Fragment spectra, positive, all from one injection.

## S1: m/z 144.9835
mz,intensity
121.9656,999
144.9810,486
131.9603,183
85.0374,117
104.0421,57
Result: Likely inorganic or metal-containing ion. tR 596 s.

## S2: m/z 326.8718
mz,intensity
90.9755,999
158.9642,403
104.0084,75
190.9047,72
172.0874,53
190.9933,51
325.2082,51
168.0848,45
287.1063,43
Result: Likely inorganic or metal-containing ion. This scan alone may not settle the call. tR 599 s.

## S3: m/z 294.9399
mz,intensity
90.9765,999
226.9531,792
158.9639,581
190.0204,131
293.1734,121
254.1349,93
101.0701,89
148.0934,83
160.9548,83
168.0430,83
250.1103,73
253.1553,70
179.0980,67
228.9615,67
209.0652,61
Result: Likely salt cluster ion: C4O4F6Na3+. tR 603 s.

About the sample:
MS platform: maXis
Study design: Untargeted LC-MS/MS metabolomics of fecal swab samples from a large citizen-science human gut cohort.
Run type: blank
Title: AmericanGut3K dataset
Repository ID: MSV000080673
